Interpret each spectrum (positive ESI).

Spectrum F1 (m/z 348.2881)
348.287 (100%) [precursor]  313.274 (33%)  331.283 (18%)  239.234 (4%)  257.247 (3%) [C16H33O2+ loss of C4H6NNa]
113.058 (3%) [C4H10NaO2+]  330.991 (2%)  313.205 (2%)  331.000 (2%)  95.085 (1%)
-> Best ion formula, uncertain: C20H39NNaO2+. Another ion of the same compound would help confirm this. Confidence 0.74. Retention 2.5 min.

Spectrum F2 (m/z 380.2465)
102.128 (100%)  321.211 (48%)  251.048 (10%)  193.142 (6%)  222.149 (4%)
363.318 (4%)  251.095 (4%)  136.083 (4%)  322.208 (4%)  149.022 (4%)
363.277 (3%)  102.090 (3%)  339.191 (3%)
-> Fragments with one fitting formula: 102.128 C6H16N+. Ranked ion formulas (unconfirmed): C18H38NO5S+ 0.40. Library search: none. Retention 2.5 min.

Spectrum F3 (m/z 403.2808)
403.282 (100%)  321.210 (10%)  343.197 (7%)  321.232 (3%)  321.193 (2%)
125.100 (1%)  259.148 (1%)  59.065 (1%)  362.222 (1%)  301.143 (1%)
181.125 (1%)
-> The ion is C23H40NaO4+. Another ion of the same compound would help confirm this. Retention 2.5 min.

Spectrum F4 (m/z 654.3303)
637.305 (100%) [C33H51O8P2+ loss of NH3]  581.242 (35%) [C29H43O8P2+ loss of C4H11N]  654.329 (24%) [precursor]  525.172 (10%)
-> Tentatively CC(C)(C)c1ccc(OP2(=O)OCC3(CO2)COP(=O)(Oc2ccc(C(C)(C)C)cc2C(C)(C)C)OC3)c(C(C)(C)C)c1 (C33H50O8P2, [M+NH4]+). Confidence 0.63. Retention 2.5 min.
Chance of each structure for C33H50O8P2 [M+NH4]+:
  CC(C)(C)c1ccc(OP2(=O)OCC3(CO2)COP(=O)(Oc2ccc(C(C)(C)C)cc2C(C)(C)C)OC3)c(C(C)(C)C)c1 (0.63)
  none of these (0.37)

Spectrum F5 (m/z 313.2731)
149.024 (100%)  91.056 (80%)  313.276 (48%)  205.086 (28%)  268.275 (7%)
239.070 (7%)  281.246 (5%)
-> Best ion formula, uncertain: C19H37O3+. Another ion of the same compound would help confirm this. Retention 2.6 min.

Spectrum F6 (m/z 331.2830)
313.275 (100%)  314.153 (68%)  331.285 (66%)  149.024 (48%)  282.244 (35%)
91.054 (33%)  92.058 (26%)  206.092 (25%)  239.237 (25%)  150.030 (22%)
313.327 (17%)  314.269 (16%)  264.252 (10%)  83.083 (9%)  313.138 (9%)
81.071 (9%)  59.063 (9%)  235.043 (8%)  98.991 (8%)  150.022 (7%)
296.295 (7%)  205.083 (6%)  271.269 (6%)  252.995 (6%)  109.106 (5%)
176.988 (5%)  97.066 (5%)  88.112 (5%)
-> Tentatively the lipid MG 16:0 (C19H38O4, [M+H]+). Retention 2.6 min.

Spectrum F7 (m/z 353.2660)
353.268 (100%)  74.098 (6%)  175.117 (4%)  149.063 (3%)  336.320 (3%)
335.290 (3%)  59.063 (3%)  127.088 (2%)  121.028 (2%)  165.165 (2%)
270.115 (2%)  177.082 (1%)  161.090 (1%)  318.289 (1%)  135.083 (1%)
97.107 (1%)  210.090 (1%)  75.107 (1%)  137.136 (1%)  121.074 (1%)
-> The ion is C19H38NaO4+. Another ion of the same compound would help confirm this. Retention 2.6 min.

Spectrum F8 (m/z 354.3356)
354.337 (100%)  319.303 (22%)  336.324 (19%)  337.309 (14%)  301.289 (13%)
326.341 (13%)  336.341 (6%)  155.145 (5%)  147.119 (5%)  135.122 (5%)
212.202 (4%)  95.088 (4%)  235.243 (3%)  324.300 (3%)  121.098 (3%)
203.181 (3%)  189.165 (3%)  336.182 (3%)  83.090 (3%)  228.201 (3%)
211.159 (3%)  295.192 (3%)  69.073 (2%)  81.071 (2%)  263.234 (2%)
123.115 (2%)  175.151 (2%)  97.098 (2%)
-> The ion is C22H44NO2+. Retention 2.6 min.

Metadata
Organism or sample type: Mus musculus
Time: 24 weeks of age
Material: dorsal root ganglia
Treatment: high-fat diet plus streptozotocin
Strain: C57BL/6
Dataset: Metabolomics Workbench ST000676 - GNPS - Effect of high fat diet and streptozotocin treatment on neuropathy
